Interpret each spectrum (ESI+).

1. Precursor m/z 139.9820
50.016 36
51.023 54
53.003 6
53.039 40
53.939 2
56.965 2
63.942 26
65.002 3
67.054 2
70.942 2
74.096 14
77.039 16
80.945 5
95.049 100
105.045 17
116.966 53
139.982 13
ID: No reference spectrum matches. Formula: undetermined. Retention 193 s.

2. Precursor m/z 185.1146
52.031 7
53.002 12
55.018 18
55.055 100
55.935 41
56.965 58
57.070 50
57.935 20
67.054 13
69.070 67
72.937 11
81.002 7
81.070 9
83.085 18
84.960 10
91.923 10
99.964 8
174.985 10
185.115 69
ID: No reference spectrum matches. Formula: undetermined. Small ions: 57.070 C4H9+. Retention 192 s.

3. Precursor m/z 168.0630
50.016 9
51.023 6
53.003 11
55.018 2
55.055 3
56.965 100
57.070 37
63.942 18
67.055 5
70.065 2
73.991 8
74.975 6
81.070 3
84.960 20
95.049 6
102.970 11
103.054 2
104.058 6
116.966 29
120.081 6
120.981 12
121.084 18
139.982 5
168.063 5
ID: Composition C6H11NNaO3+; not identified further. This ion alone may not settle the call. Much of the strong signal is not assigned to this ion. Retention 194 s.

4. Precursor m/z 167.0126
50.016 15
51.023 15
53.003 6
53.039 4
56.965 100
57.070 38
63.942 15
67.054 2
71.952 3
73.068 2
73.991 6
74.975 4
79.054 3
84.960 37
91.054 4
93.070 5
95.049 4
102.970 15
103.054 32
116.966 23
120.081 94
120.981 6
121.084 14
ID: Reads as inorganic or metal-containing ion. A better scan would help confirm this. Estimated probability 0.78. Retention 197 s.

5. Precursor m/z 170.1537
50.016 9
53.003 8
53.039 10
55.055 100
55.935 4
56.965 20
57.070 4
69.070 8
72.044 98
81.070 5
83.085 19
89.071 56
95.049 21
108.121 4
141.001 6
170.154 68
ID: C10H20NO+; most likely C10H19NO as [M+H]+. No structure assigned. Estimated probability 0.80. Retention 194 s.

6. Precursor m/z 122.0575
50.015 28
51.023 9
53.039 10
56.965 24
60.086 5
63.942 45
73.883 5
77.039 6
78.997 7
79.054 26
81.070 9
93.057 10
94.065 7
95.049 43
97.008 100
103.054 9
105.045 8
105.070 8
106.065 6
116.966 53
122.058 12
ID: Composition C5H9NNaO+; not identified further. This ion alone may not settle the call. Much of the strong signal is not assigned to this ion. Retention 194 s.

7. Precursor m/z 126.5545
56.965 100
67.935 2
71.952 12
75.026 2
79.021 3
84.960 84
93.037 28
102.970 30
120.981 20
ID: Reads as inorganic or metal-containing ion. Estimated probability 0.80. Retention 193 s.

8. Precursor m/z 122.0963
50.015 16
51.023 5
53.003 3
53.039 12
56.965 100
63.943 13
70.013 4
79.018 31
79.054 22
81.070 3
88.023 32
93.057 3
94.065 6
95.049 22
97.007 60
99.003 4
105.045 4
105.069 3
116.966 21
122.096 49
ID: Tentative composition C8H12N+. A better scan would help confirm this. Much of the strong signal is not assigned to this ion. Retention 195 s.

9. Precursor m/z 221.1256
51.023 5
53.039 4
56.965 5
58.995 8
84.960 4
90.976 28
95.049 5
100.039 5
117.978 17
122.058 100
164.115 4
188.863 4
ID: Tentative composition C10H18N2NaO2+. This ion alone may not settle the call. Estimated probability 0.78. Retention 197 s.

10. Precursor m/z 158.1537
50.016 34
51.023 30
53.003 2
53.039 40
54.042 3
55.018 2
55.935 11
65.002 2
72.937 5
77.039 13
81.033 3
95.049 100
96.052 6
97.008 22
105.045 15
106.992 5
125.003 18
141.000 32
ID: Tentative composition C9H20NO+. This spectrum alone may not be enough to confirm it. Much of the strong signal is not assigned to this ion. Retention 193 s.

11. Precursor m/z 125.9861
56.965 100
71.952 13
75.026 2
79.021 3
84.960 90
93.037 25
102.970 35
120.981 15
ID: Reads as inorganic or metal-containing ion. Estimated probability 0.80. Retention 197 s.

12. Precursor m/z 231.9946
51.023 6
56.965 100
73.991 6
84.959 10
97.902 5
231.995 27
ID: Reads as inorganic or metal-containing ion. Estimated probability 0.80. Retention 191 s.

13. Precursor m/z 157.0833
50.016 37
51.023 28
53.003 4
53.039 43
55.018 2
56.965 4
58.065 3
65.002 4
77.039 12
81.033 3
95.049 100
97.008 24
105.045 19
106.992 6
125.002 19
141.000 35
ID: Tentative composition C6H14NaO3+. This spectrum alone may not be enough to confirm it. Retention 196 s.

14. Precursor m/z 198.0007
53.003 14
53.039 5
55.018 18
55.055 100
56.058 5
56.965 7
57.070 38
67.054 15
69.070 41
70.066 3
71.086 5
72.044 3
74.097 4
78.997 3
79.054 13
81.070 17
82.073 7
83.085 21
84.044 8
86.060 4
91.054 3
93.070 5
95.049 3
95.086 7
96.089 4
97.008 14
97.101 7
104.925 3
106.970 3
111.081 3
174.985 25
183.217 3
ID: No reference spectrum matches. Formula: undetermined. Retention 193 s.

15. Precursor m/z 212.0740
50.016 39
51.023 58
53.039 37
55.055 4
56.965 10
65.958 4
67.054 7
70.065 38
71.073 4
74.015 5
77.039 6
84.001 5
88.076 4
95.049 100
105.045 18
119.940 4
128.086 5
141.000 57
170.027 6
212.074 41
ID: Fragment formulas: 95.049 C6H7O+, 51.023 C4H3+. Tentative composition C10H14NO2S+. Estimated probability 0.54. Retention 191 s.
Possible structures for C10H13NO2S [M+H]+ (probability): 1-(benzenesulfonyl)pyrrolidine, O=S(=O)(c1ccccc1)N1CCCC1: 0.44; other: 0.56

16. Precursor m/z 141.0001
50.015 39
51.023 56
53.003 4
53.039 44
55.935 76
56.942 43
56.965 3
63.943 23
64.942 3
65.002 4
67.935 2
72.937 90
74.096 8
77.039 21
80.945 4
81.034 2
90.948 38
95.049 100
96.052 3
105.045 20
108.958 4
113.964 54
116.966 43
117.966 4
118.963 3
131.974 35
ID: Fragments: 77.039 C6H5+, 53.039 C4H5+, 51.023 C4H3+. Composition C6H5O2S+; not identified further. Much of the strong signal is not assigned to this ion. Retention 196 s.

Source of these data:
Sample origin: Homo sapiens
Mass spectrometer: Q Exactive
Study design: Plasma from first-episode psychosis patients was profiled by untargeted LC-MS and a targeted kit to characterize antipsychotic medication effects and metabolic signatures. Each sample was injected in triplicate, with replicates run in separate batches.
Clinical group: first episode psychosis
Material: plasma
Project: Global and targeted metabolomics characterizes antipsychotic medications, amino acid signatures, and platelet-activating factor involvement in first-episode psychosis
